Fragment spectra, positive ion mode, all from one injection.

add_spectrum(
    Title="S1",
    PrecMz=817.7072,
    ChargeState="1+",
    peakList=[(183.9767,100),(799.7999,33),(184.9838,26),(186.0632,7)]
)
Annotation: Ion formula probably C47H96N2O6P+. The selected precursor is its M+2 isotope peak. RT 63.8 min.

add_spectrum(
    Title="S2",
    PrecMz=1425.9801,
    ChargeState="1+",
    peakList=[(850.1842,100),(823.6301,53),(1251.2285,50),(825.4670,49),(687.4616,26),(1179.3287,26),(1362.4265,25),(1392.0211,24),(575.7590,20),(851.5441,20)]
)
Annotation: Ion formula probably C79H143O17P2+. Another ion of the same compound would help confirm this. Some main peaks are unassigned, so the spectrum may be mixed. RT 63.8 min.

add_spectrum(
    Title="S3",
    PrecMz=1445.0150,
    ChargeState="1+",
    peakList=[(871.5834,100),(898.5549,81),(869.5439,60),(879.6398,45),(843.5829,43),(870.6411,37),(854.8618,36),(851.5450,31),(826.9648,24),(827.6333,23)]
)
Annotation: Ion formula probably C79H146NO17P2+. The selected precursor is its M+2 isotope peak. RT 63.8 min.

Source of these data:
Organism or sample type: Homo sapiens
Mass spectrometer: LTQ Orbitrap Velos
Sample metadata: strain: Calu-3; treatment: mock infection; material: cultured lung cells, lipid extract; method: lipidomics LC-MS/MS, positive mode, C18 column, LTQ Orbitrap Velos; time: 7 h; extract: MPLEx chloroform/methanol, organic phase (lipids)
Dataset: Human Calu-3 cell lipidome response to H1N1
